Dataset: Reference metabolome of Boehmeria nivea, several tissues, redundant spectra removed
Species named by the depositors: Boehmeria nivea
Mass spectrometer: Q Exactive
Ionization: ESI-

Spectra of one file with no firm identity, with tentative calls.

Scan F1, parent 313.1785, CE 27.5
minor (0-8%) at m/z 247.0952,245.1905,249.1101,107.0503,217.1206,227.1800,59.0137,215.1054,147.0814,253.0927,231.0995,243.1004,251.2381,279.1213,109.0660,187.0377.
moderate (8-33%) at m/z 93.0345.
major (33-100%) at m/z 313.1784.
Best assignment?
Small ions: 109.0660 C7H9O-, 107.0503 C7H7O-, 93.0345 C6H5O-, 59.0137 C2H3O2-. Possible markers: 93.0345 (phenolate).

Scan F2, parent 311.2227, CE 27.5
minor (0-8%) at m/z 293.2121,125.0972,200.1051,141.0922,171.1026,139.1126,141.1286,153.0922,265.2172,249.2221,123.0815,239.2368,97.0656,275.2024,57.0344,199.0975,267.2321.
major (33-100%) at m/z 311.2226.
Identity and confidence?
The ion is C18H31O4-. Confidence 1.00.
Fragment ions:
311.2226 C18H31O4- (precursor)
275.2024 C18H27O2- loss of 2 H2O
265.2172 C17H29O2- loss of CH2O2
199.0975 C10H15O4-
171.1026 C9H15O3-
153.0922 C9H13O2-
141.1286 C9H17O-
141.0922 C8H13O2-
139.1126 C9H15O-
125.0972 C8H13O-
123.0815 C8H11O-
97.0656 C6H9O-
57.0344 C3H5O-

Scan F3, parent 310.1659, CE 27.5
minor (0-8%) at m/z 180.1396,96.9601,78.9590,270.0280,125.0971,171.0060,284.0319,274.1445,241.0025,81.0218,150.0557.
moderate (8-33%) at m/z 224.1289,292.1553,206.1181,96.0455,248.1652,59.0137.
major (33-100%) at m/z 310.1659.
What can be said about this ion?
Ion C16H24NO5-, likely [M-H]- of C16H25NO5; structure open.

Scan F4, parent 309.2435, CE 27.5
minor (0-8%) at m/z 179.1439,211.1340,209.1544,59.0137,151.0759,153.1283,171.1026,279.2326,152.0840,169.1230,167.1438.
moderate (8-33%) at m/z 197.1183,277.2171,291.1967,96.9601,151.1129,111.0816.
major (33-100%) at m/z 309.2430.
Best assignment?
Neutral losses: CH2O to 279.2326, CH4O to 277.2171. Small ions: 151.1129 C10H15O-, 111.0816 C7H11O-, 59.0137 C2H3O2-.

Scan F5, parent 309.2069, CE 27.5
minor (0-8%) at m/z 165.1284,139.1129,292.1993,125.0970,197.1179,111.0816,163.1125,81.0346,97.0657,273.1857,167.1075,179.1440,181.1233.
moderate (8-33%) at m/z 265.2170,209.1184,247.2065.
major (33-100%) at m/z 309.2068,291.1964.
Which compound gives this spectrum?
The ion is C18H29O4-.

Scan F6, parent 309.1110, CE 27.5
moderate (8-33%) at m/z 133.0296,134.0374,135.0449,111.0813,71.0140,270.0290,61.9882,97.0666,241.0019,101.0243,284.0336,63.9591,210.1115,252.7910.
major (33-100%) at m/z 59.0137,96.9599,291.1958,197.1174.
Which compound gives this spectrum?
Small ions: 101.0243 C4H5O3-, 97.0666 C6H9O-, 71.0140 C3H3O2-, 59.0137 C2H3O2-.

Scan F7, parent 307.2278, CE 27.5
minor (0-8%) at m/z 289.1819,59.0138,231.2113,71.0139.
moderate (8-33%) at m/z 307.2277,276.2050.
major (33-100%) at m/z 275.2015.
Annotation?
Ion C19H31O3-, likely [M-H]- of C19H32O3; structure open.

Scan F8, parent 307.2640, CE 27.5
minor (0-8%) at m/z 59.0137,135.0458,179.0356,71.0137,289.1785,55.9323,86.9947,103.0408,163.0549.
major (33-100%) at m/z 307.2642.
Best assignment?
Best ion formula, uncertain: C20H35O2-.

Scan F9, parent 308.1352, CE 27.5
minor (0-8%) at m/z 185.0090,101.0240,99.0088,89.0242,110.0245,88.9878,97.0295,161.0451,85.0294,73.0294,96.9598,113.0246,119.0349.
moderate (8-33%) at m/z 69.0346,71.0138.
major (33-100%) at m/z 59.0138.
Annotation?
Best ion formula, uncertain: C12H22NO8-. Confidence 0.84.
Fragment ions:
101.0240 C4H5O3-
99.0088 C4H3O3-
71.0138 C3H3O2-
69.0346 C4H5O-
59.0138 C2H3O2-

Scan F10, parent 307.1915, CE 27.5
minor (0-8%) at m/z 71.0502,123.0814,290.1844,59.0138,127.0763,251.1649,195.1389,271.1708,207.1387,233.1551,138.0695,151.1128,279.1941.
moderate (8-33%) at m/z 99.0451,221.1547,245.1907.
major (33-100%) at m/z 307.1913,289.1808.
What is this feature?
The ion is C18H27O4-.

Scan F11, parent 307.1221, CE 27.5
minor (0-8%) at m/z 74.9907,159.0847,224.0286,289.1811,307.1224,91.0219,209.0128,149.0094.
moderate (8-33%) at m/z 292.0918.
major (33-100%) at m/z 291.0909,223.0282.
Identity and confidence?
Tentative formulas, best first: C13H23O6S- (score 0.70, explains 62%); C16H20ClN2O2- (score 0.29, explains 52%). The first would be C13H24O6S as [M-H]-. Assuming C13H23O6S-: fragments: 291.0909 C12H19O6S-, 223.0282 C7H11O6S-, 159.0847 C8H15OS-, 74.9907 C2H3OS-.

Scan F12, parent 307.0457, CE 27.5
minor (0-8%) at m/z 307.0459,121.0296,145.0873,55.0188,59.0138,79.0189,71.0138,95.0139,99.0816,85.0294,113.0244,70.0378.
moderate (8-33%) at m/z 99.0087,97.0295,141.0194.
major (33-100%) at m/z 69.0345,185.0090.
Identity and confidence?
Ion C14H11O8-, likely [M-H]- of C14H12O8; structure open. Confidence 0.75.
Fragment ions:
307.0459 C14H11O8- (precursor)
185.0090 C7H5O6-
141.0194 C6H5O4-
121.0296 C7H5O2-
99.0087 C4H3O3-
97.0295 C5H5O2-
79.0189 C5H3O-
71.0138 C3H3O2-
69.0345 C4H5O-
59.0138 C2H3O2-
55.0188 C3H3O-

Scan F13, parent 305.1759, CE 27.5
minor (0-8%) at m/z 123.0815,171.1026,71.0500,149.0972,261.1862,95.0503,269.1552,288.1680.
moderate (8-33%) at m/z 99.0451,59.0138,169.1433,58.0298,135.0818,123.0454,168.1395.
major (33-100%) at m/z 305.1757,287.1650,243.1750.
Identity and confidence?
The ion is C18H25O4-.

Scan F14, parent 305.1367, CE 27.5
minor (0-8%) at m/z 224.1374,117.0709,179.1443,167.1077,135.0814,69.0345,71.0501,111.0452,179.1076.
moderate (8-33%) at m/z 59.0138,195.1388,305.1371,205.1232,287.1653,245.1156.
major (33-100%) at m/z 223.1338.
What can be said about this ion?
Neutral losses: C2H4O2 to 245.1156. Small ions: 59.0138 C2H3O2-.

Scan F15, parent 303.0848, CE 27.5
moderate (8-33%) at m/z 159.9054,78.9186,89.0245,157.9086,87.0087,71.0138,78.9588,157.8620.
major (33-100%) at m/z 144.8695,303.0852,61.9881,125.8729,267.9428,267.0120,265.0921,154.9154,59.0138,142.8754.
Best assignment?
Small ions: 89.0245 C3H5O3-, 87.0087 C3H3O3-, 71.0138 C3H3O2-, 59.0138 C2H3O2-. Possible markers: 89.0245 (lactate).

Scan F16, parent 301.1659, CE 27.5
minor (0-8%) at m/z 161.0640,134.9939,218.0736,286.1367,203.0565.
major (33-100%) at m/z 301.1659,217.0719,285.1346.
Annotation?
Tentative formulas, best first: C15H25O6- (score 0.88, explains 57%). The first would be C15H26O6 as [M-H]-. Assuming C15H25O6-: assigned ions: 285.1346 C14H21O6-, 217.0719 C9H13O6-, 134.9939 C3H3O6-.

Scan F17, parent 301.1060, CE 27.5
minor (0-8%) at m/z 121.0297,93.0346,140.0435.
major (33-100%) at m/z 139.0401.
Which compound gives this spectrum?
Small ions: 139.0401 C7H7O3-, 93.0346 C6H5O-.

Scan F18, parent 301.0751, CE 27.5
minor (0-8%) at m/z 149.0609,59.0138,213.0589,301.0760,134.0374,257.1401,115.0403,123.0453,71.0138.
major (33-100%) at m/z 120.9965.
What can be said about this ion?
Best ion formula, uncertain: C13H17O6S-. Confidence 0.73.
Fragment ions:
301.0760 C13H17O6S- (precursor)
213.0589 C10H13O3S- loss of C3H4O3
149.0609 C9H9O2-
120.9965 C3H5O3S-
59.0138 C2H3O2-

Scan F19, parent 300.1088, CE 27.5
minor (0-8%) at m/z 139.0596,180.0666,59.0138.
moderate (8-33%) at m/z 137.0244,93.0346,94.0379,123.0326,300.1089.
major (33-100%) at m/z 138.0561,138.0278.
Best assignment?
Neutral losses: C6H10O5 to 138.0561. Small ions: 138.0561 C7H8NO2-, 137.0244 C7H5O3-, 93.0346 C6H5O-. Possible markers: 137.0244 (hydroxybenzoate), 93.0346 (phenolate).

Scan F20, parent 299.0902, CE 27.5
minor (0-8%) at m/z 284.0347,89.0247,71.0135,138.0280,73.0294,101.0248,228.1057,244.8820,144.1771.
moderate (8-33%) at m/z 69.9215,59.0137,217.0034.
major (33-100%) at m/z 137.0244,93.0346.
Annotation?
Tentative formulas, best first: C10H20O8P- (score 0.71, explains 64%). Assuming C10H20O8P-: peaks explained: 137.0244 C7H5O3-, 93.0346 C6H5O-, 89.0247 C3H5O3-, 73.0294 C3H5O2-, 71.0135 C3H3O2-, 59.0137 C2H3O2-.

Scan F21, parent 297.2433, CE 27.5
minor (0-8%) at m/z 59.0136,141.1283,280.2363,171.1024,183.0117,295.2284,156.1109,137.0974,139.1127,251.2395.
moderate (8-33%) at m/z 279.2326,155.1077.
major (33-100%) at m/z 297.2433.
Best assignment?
The ion is C18H33O3-. Likely class: Fatty Acyls. Confidence 1.00.
Fragment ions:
297.2433 C18H33O3- (precursor)
171.1024 C9H15O3-
155.1077 C9H15O2-
141.1283 C9H17O-
137.0974 C9H13O-
59.0136 C2H3O2-

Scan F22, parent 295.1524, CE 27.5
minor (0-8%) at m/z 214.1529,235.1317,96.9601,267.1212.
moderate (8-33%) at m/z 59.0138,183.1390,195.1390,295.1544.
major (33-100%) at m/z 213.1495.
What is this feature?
Small ions: 59.0138 C2H3O2-.

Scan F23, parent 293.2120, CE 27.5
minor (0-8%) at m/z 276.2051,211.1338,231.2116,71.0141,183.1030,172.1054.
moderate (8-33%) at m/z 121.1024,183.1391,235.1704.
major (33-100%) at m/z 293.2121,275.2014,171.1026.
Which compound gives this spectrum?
The ion is C18H29O3-. Likely class: Fatty Acyls. Confidence 1.00.
Fragment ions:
293.2121 C18H29O3- (precursor)
235.1704 C15H23O2- loss of C3H6O
211.1338 C12H19O3- loss of C6H10
183.1391 C11H19O2-
171.1026 C9H15O3-
121.1024 C9H13-

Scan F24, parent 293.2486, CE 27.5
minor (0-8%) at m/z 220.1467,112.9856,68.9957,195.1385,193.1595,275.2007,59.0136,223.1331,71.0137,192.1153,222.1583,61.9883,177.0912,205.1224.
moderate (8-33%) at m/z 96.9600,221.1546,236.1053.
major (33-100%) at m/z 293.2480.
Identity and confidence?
Best ion formula, uncertain: C19H33O2-.

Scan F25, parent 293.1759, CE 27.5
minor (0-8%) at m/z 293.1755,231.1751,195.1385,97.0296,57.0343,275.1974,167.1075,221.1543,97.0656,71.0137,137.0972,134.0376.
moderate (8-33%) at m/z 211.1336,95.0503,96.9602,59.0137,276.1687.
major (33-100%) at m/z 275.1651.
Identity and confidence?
Ion C17H25O4-, likely [M-H]- of C17H26O4; structure open.
